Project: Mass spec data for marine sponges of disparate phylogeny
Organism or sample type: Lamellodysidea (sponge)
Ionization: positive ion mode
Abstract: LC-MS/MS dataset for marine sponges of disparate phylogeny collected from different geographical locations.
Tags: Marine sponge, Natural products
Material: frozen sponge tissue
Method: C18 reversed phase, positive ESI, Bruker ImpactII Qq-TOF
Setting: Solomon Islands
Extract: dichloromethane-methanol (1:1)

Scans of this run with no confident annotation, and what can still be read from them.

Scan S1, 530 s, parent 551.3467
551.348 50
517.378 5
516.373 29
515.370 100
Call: Tentative composition C36H52ClS+. (p = 0.77).
Annotated peaks: 551.348: C36H52ClS+ (precursor) | 515.370: C36H51S+

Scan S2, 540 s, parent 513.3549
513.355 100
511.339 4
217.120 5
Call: Composition C27H49N2O7+; not identified further. A better scan would help confirm this.

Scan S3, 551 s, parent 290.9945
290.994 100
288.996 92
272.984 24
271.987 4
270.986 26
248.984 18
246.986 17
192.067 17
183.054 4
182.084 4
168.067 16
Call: Neutral losses: H2O to 272.984, C2H2O to 248.984.

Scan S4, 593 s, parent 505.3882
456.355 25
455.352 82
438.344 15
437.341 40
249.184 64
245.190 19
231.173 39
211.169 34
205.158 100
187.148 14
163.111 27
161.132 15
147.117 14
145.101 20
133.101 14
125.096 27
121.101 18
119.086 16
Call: Ion C31H53O5+, likely [M+H]+ of C31H52O5; structure open. (p = 0.82).
Annotated peaks: 455.352: C30H47O3+ | 437.341: C30H45O2+ | 249.184: C16H25O2+ | 245.190: C17H25O+ | 231.173: C16H23O+ | 211.169: C13H23O2+ | 205.158: C14H21O+ | 187.148: C14H19+ | 163.111: C11H15O+ | 161.132: C12H17+ | 147.117: C11H15+ | 145.101: C11H13+ | 133.101: C10H13+ | 125.096: C8H13O+ | 121.101: C9H13+ | 119.086: C9H11+

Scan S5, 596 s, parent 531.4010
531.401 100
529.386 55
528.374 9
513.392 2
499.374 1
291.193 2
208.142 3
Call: No annotation.

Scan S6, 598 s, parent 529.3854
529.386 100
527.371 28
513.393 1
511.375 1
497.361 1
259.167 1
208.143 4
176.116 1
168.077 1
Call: Tentative composition C31H54NaO5+.

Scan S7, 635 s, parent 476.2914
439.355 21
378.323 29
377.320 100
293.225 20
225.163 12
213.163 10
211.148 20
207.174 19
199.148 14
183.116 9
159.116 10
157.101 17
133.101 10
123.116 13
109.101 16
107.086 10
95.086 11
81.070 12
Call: By mass alone: 159.116 C12H15+, 157.101 C12H13+, 133.101 C10H13+, 123.116 C9H15+, 109.101 C8H13+, 107.086 C8H11+, 95.086 C7H11+, 81.070 C6H9+.

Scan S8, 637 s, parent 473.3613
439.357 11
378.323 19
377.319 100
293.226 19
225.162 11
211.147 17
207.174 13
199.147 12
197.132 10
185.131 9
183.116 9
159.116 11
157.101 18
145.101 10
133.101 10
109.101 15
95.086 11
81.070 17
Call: Ion C30H49O4+, likely [M+H]+ of C30H48O4; structure open. (p = 0.82).
Annotated peaks: 377.319: C28H41+ | 211.147: C16H19+ | 207.174: C14H23O+ | 199.147: C15H19+ | 197.132: C15H17+ | 185.131: C14H17+ | 183.116: C14H15+ | 159.116: C12H15+ | 157.101: C12H13+ | 145.101: C11H13+ | 133.101: C10H13+ | 109.101: C8H13+ | 95.086: C7H11+ | 81.070: C6H9+

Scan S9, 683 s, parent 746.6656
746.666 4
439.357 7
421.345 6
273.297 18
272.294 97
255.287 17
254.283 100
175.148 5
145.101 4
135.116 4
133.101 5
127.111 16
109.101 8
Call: Ranked ion formulas (unconfirmed): C47H88NO5+ 0.80. Top candidate: [M+NH4]+ of C47H84O5. Assuming C47H88NO5+: assigned ions: 272.294 C17H38NO+, 254.283 C17H36N+, 175.148 C13H19+, 133.101 C10H13+, 127.111 C8H15O+, 109.101 C8H13+.

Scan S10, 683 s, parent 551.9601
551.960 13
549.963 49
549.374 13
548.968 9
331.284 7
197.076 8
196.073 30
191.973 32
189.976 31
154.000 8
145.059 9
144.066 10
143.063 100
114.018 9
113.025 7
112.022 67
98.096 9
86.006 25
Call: By mass alone: 114.018 C4H4NO3+, 98.096 C6H12N+.

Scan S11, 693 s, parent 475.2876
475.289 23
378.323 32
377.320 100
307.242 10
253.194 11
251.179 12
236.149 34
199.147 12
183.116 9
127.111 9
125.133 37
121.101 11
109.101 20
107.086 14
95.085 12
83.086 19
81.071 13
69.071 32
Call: By mass alone: 125.133 C9H17+, 121.101 C9H13+, 109.101 C8H13+, 107.086 C8H11+, 95.085 C7H11+, 83.086 C6H11+.

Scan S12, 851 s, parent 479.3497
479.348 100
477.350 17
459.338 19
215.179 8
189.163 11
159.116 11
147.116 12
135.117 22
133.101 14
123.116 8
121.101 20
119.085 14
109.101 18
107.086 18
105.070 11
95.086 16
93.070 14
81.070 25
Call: Ranked ion formulas (unconfirmed): C32H47O3+ 0.56; C27H47N2O5+ 0.14. Top candidate: [M+H]+ of C32H46O3. Assuming C32H47O3+: main product ions: 215.179 C16H23+, 159.116 C12H15+, 147.116 C11H15+, 135.117 C10H15+, 133.101 C10H13+, 123.116 C9H15+, 121.101 C9H13+, 119.085 C9H11+, 109.101 C8H13+, 107.086 C8H11+, 105.070 C8H9+, 95.086 C7H11+, 93.070 C7H9+, 81.070 C6H9+.

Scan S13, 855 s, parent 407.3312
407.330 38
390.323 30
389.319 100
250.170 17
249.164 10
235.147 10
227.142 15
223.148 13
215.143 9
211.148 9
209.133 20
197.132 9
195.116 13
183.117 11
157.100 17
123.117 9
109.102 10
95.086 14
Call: Tentative composition C29H43O+. (p = 0.78).
Annotated peaks: 407.330: C29H43O+ (precursor) | 389.319: C29H41+ | 250.170: C19H22+• | 249.164: C19H21+ | 235.147: C18H19+ | 227.142: C16H19O+ | 223.148: C17H19+ | 215.143: C15H19O+ | 211.148: C16H19+ | 209.133: C16H17+ | 197.132: C15H17+ | 183.117: C14H15+ | 157.100: C12H13+ | 123.117: C9H15+ | 109.102: C8H13+ | 95.086: C7H11+

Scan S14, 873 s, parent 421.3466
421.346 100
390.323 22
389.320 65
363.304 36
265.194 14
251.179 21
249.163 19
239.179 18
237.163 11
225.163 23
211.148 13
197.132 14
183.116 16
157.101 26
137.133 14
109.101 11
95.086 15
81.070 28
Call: Tentative composition C30H45O+. (p = 0.70).
Annotated peaks: 421.346: C30H45O+ (precursor) | 389.320: C29H41+ | 363.304: C27H39+ | 265.194: C20H25+ | 251.179: C19H23+ | 249.163: C19H21+ | 239.179: C18H23+ | 237.163: C18H21+ | 225.163: C17H21+ | 211.148: C16H19+ | 197.132: C15H17+ | 183.116: C14H15+ | 157.101: C12H13+ | 137.133: C10H17+ | 109.101: C8H13+ | 95.086: C7H11+ | 81.070: C6H9+

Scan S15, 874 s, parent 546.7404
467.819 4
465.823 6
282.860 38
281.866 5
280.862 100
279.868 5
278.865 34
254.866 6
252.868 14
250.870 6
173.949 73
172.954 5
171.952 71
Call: Likely inorganic or metal-containing ion. (p = 0.80)

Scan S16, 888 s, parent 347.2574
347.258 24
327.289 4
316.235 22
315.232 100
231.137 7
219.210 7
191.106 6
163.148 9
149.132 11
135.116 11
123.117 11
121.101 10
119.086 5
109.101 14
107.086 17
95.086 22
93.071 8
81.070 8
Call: Ion C22H35O3+, likely [M+H]+ of C22H34O3; structure open. (p = 0.75).
Annotated peaks: 347.258: C22H35O3+ (precursor) | 315.232: C21H31O2+ | 231.137: C15H19O2+ | 219.210: C16H27+ | 191.106: C12H15O2+ | 163.148: C12H19+ | 149.132: C11H17+ | 135.116: C10H15+ | 123.117: C9H15+ | 121.101: C9H13+ | 119.086: C9H11+ | 109.101: C8H13+ | 107.086: C8H11+ | 95.086: C7H11+ | 93.071: C7H9+ | 81.070: C6H9+
Possible structures for C22H34O3 [M+H]+ (probability): Volemolide, COC12CCC3(C)C(CCC3C(C)C=CC(C)C(C)C)C1=CC(=O)O2 (0.24) | COC(=O)C1=CC(=O)CCC2(C)C1CCC2C(C)C=CC(C)C(C)C (0.06) | Demethylincisterol A5, CC(=CC(C)C1CCC2C3=CC(=O)OC3(O)CCC21C)C(C)C(C)C (0.04) | something else (0.66)

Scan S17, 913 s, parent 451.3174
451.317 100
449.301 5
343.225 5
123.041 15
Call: Tentative composition C28H44NaO3+. (p = 0.84).
Annotated peaks: 451.317: C28H44NaO3+ (precursor) | 123.041: C5H8NaO2+

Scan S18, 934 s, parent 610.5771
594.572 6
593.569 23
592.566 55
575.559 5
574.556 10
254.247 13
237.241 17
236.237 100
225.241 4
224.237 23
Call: Tentatively the lipid Cer 38:1;O3 (C38H75NO4, [M+H]+). (p = 0.63).
Annotated peaks: 592.566: C38H74NO3+ | 574.556: C38H72NO2+ | 254.247: C16H32NO+ | 236.237: C16H30N+ | 224.237: C15H30N+

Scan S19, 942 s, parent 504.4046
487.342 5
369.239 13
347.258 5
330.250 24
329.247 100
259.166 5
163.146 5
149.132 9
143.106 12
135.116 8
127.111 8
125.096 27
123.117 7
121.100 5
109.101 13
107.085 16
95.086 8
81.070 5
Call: Ion C31H54NO4+, likely [M+NH4]+ of C31H50O4; structure open. (p = 0.75).
Annotated peaks: 347.258: C22H35O3+ | 329.247: C22H33O2+ | 149.132: C11H17+ | 143.106: C8H15O2+ | 135.116: C10H15+ | 127.111: C8H15O+ | 125.096: C8H13O+ | 123.117: C9H15+ | 121.100: C9H13+ | 109.101: C8H13+ | 107.085: C8H11+ | 95.086: C7H11+ | 81.070: C6H9+

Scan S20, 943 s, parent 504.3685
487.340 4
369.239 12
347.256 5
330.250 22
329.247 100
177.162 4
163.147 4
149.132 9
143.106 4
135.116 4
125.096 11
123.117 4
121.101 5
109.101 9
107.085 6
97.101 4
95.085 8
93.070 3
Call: Ion C30H50NO5+, likely [M+NH4]+ of C30H46O5; structure open. (p = 0.79).
Annotated peaks: 487.340: C30H47O5+ | 347.256: C22H35O3+ | 329.247: C22H33O2+ | 149.132: C11H17+ | 143.106: C8H15O2+ | 135.116: C10H15+ | 125.096: C8H13O+ | 121.101: C9H13+ | 109.101: C8H13+ | 107.085: C8H11+ | 95.085: C7H11+

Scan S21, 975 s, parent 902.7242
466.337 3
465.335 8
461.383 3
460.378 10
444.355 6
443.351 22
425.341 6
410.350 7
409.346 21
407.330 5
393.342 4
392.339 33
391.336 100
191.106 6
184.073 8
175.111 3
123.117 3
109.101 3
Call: Tentative composition C58H96NO6+. Another ion of the same compound would help confirm this. (p = 0.75).
Annotated peaks: 465.335: C31H45O3+ | 460.378: C29H50NO3+ | 443.351: C29H47O3+ | 425.341: C29H45O2+ | 409.346: C29H45O+ | 407.330: C29H43O+ | 391.336: C29H43+ | 191.106: C12H15O2+

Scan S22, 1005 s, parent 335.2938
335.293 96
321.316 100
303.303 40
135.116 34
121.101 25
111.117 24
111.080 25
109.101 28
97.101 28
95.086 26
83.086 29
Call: Composition C22H39O2+; not identified further. (p = 0.96).
Annotated peaks: 335.293: C22H39O2+ (precursor) | 121.101: C9H13+ | 111.117: C8H15+ | 111.080: C7H11O+ | 109.101: C8H13+ | 97.101: C7H13+ | 95.086: C7H11+ | 83.086: C6H11+

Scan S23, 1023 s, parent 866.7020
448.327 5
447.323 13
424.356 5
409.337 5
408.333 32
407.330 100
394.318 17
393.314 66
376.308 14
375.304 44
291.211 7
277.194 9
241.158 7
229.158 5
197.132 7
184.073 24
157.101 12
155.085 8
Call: By mass alone: 157.101 C12H13+, 155.085 C12H11+.

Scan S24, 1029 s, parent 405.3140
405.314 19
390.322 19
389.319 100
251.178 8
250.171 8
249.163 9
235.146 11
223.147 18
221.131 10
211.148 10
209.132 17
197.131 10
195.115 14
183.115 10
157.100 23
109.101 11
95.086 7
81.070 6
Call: Tentative composition C29H41O+.

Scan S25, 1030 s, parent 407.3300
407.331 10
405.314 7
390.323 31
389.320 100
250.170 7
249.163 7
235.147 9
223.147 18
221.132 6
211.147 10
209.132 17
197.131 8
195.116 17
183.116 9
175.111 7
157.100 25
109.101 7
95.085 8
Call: Tentative composition C29H43O+. (p = 0.78).
Annotated peaks: 407.331: C29H43O+ (precursor) | 389.320: C29H41+ | 249.163: C19H21+ | 235.147: C18H19+ | 223.147: C17H19+ | 221.132: C17H17+ | 209.132: C16H17+ | 197.131: C15H17+ | 195.116: C15H15+ | 183.116: C14H15+ | 175.111: C12H15O+ | 157.100: C12H13+ | 109.101: C8H13+ | 95.085: C7H11+
